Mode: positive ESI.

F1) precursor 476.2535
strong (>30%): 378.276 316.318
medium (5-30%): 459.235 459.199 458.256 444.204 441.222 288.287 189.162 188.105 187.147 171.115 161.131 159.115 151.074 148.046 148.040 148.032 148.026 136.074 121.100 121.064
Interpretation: Mass differences fit H3PO4 to 378.276. By mass alone: 161.131 C12H17+, 136.074 C8H10NO+, 121.100 C9H13+. No confident formula. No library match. Elutes at 8.5 min.

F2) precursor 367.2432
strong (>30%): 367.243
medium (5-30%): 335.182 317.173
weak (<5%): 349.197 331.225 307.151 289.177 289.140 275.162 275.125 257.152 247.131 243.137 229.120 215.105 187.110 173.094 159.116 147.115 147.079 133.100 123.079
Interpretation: Tentative composition C19H36NaO5+. This ion alone may not settle the call. Elutes at 8.6 min.

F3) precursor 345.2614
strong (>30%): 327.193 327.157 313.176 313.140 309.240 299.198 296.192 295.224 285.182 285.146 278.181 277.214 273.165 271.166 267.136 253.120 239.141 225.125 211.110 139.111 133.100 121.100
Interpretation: Mass differences fit 2 H2O to 309.240. Likely formula C19H36O5 ([M+H]+, ion C19H37O5+). Elutes at 8.6 min.

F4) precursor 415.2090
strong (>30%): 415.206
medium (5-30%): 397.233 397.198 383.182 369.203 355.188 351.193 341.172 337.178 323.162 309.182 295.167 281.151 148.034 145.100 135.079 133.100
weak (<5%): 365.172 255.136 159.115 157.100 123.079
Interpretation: Mass differences fit H2O to 397.198, CH4O to 383.182, CH2O2 to 369.203, C2H4O2 to 355.188. Fragments: 397.198 C24H29O5+, 383.182 C23H27O5+, 369.203 C23H29O4+, 355.188 C22H27O4+, 337.178 C22H25O3+, 135.079 C9H11O+. [M+H]+ of C24H30O6; best candidate, uncertain: Eplerenone, COC(=O)C1CC2=CC(=O)CCC2(C)C23OC2CC2(C)C(CCC24CCC(=O)O4)C13. Estimated probability 0.61. Elutes at 8.7 min.
Candidates, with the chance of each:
- Eplerenone, COC(=O)C1CC2=CC(=O)CCC2(C)C23OC2CC2(C)C(CCC24CCC(=O)O4)C13 as [M+H]+ 0.61
- COC(=O)C1CC2=CC(=O)CCC2(C)C2C3OC3C3(C)C(CCC34CCC(=O)O4)C12 as [M+H]+ 0.13
- Eplerenone hydroxy acid, COC(=O)C1CC2=CC(=O)CCC2(C)C23OC2CC2(C)C(CCC2(O)CCC(=O)O)C13 as [M+H-H2O]+ 0.06
- COC(=O)C1CC2=CC(=O)CCC2(C)C23OC2CC2(C)C(CCC24CC(=O)CO4)C13 as [M+H]+ 0.05
- COC(=O)C1C=C2CC(=O)CCC2(C)C2C(=O)CC3(C)C(CCC34CCC(=O)O4)C12 as [M+H]+ 0.05
- something else 0.10

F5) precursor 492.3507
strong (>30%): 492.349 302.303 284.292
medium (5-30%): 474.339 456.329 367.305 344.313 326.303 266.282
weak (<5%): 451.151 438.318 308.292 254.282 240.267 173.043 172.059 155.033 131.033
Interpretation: Mass differences fit H2O to 474.339, 2 H2O to 456.329. By mass alone: 173.043 C7H9O5+, 155.033 C7H7O4+. Ranked ion formulas (unconfirmed): C25H50NO8+ 0.86. The first would be C25H49NO8 as [M+H]+. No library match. Elutes at 8.7 min.

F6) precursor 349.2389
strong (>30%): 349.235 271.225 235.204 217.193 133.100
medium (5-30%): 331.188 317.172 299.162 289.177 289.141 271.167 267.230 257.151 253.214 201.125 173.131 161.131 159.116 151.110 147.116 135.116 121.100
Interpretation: By mass alone: 161.131 C12H17+, 147.116 C11H15+, 133.100 C10H13+. Ranked ion formulas (unconfirmed): C18H37O4S+ 0.15. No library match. Elutes at 8.7 min.

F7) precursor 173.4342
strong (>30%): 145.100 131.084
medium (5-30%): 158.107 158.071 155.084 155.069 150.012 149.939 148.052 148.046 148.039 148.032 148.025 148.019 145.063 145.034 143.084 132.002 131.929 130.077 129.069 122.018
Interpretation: No confident formula. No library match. Elutes at 9.0 min.

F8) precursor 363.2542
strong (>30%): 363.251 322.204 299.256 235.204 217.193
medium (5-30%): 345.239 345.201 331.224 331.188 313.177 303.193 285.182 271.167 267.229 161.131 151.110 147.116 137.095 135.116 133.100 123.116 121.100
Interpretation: By mass alone: 147.116 C11H15+, 137.095 C9H13O+, 133.100 C10H13+. Ranked ion formulas (unconfirmed): C19H39O4S+ 0.10. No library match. Elutes at 9.4 min.

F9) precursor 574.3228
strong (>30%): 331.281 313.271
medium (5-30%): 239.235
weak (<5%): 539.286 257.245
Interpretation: A weak lead: SQMG 16:0, C25H48O11S, [M+NH4]+. Estimated probability 0.52. Elutes at 9.5 min.

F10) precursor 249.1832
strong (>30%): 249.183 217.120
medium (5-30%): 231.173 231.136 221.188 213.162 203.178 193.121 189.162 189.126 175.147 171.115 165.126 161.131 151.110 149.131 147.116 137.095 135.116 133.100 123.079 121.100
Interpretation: Mass differences fit H2O to 231.173, CO to 221.188, CH2O2 to 203.178, C4H8 to 193.121. Peaks explained: 221.188 C15H25O+, 203.178 C15H23+, 193.121 C12H17O2+, 133.100 C10H13+. Ion formula C16H25O2+; adduct and structure open. Estimated probability 1.00. Elutes at 9.5 min.

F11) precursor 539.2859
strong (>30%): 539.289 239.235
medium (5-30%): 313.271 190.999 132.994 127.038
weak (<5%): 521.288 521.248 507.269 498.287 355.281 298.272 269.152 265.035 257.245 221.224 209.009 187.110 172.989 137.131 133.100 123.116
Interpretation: By mass alone: 137.131 C10H17+, 127.038 C6H7O3+, 123.116 C9H15+. Ranked ion formulas (unconfirmed): C26H43N4O6S+ 0.19. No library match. Elutes at 9.5 min.

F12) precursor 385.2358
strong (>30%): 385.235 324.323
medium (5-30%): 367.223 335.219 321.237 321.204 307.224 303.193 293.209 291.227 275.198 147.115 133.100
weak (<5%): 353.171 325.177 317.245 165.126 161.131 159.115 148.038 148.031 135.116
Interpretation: Tentative composition C19H38NaO4S+. This scan alone may not settle the call. Elutes at 9.5 min.

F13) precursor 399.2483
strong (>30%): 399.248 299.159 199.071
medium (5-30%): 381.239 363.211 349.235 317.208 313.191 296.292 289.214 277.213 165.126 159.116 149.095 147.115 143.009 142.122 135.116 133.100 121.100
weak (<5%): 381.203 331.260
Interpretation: Tentatively Tri(butoxyethyl)phosphate, CCCCOCCOP(=O)(OCCOCCCC)OCCOCCCC or a related isomer (C18H39O7P, [M+H]+). Likely class: Organic phosphoric acids and derivatives. Estimated probability 0.52. Elutes at 9.8 min.
Candidates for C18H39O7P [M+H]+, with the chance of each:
- Tri(butoxyethyl)phosphate, CCCCOCCOP(=O)(OCCOCCCC)OCCOCCCC 0.63
- tris[1-(2-methylpropoxy)ethyl] phosphate, CC(C)COC(C)OP(=O)(OC(C)OCC(C)C)OC(C)OCC(C)C 0.08
- something else 0.29

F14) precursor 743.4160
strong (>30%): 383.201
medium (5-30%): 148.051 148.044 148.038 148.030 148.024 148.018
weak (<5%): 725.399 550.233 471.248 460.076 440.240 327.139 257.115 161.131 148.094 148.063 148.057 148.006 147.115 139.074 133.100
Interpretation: [2M+Na]+ of C18H32O7; best candidate, uncertain: Tributyl citrate, CCCCOC(=O)CC(O)(CC(=O)OCCCC)C(=O)OCCCC. This ion alone may not settle the call. Estimated probability 0.59. Elutes at 9.9 min.

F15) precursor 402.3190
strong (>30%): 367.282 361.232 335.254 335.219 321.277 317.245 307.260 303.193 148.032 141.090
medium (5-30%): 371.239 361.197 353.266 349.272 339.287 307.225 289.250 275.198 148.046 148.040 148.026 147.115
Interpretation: Mass differences fit H2O + NH3 to 367.282. Likely formula C22H40O5 ([M+NH4]+, ion C22H44NO5+). Estimated probability 0.95. Elutes at 9.9 min.

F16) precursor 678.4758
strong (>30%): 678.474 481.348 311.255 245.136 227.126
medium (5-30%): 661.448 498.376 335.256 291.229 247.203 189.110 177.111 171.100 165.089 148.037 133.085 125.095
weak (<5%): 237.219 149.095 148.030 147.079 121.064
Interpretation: Mass differences fit NH3 to 661.448. Tentative composition C35H68NO11+. This scan alone may not settle the call. Estimated probability 0.74. Elutes at 10.1 min.
Candidates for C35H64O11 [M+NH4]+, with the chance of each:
- CCCCCCCCCc1ccc(OCCOCCOCCOCCOCCOCCOCCOCCOCCOCCO)cc1 0.17
- CCCCCCC(C)(C)c1ccc(OCCOCCOCCOCCOCCOCCOCCOCCOCCOCCO)cc1 0.10
- something else 0.73

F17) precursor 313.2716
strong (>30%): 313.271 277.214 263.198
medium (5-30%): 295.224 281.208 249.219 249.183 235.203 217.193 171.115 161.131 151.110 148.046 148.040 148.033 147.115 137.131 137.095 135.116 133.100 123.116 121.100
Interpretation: Tentative composition C19H37O3+. This ion alone may not settle the call. Elutes at 10.1 min.

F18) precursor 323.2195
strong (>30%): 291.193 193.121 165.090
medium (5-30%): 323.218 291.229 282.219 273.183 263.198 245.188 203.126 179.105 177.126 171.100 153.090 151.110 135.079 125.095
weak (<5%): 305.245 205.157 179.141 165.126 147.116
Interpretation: Mass differences fit CH4O to 291.193, C2H4O2 to 263.198. Assigned ions: 291.193 C18H27O3+, 193.121 C12H17O2+. Likely formula C19H30O4 ([M+H]+, ion C19H31O4+). Estimated probability 0.83. Elutes at 10.1 min.

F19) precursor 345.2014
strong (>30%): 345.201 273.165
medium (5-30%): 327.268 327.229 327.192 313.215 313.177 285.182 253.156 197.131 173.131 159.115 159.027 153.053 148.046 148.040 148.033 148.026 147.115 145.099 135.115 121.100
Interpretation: Ion formula C19H30NaO4+; adduct and structure open. This ion alone may not settle the call. Estimated probability 0.93. Elutes at 10.2 min.

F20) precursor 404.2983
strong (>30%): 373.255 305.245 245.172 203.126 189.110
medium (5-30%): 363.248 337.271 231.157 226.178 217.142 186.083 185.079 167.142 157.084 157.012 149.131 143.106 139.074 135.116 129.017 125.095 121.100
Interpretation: Mass differences fit CH5N to 373.255. By mass alone: 157.084 C8H13O3+, 157.012 C6H5O5+, 129.017 C5H5O4+. Ranked ion formulas (unconfirmed): C21H42NO6+ 0.87. The first would be C21H38O6 as [M+NH4]+. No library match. Elutes at 10.3 min.

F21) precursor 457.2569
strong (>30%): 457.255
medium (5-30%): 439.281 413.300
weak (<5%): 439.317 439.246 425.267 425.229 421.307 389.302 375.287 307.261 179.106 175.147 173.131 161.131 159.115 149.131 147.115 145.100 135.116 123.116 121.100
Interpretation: Mass differences fit H2O to 439.246, CH4O to 425.229. By mass alone: 147.115 C11H15+, 135.116 C10H15+, 121.100 C9H13+. No confident formula. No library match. Elutes at 10.4 min.

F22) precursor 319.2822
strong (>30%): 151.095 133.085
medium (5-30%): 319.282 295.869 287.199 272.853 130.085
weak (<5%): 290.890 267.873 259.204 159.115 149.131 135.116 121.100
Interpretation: Likely formula C18H38O4 ([M+H]+, ion C18H39O4+). Estimated probability 0.88. Elutes at 10.5 min.
Candidates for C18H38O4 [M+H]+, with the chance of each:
- Triethylene Glycol Monododecyl Ether, CCCCCCCCCCCCOCCOCCOCCO 0.30
- something else 0.70

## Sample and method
Listed for the study as a whole: Synechococcus, environmental samples
Instrument: Orbitrap Fusion
Preparation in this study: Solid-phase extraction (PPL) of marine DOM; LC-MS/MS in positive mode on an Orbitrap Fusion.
This injection: method: positive mode MS2, Orbitrap Fusion; material: algal extract diluted in marine DOM
Title: DOM Interlab-LCMS 2021 - lab20
Tags: DOM, Inter-Lab study
